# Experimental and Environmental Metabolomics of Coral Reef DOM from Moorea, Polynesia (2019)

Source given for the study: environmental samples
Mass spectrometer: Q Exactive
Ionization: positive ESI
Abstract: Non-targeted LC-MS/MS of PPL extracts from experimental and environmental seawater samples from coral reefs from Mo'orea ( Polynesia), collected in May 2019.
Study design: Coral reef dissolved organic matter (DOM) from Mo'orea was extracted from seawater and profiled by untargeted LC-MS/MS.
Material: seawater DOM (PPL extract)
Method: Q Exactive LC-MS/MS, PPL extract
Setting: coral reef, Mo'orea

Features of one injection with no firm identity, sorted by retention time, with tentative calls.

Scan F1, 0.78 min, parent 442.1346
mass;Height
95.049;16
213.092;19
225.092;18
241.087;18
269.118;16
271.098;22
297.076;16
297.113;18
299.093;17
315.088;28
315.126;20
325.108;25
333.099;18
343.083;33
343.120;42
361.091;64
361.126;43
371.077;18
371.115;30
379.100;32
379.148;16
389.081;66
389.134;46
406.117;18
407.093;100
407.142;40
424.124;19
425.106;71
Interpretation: Losses from the precursor: H2O to 424.124. By mass alone: 95.049 C6H7O+.

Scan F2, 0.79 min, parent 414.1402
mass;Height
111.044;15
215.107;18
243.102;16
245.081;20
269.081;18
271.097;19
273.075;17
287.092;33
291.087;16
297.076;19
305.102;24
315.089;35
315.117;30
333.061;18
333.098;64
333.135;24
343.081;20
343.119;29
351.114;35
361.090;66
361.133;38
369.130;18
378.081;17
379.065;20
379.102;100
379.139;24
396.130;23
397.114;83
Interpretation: Composition C18H24NO10+; not identified further.

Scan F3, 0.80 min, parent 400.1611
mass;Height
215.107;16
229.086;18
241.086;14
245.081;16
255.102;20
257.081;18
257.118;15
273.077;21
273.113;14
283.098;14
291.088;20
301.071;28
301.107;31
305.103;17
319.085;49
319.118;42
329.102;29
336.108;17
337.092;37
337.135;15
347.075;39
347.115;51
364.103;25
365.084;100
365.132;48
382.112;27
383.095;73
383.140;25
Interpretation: C18H26NO9+; most likely C18H22O9 as [M+NH4]+. No structure assigned.
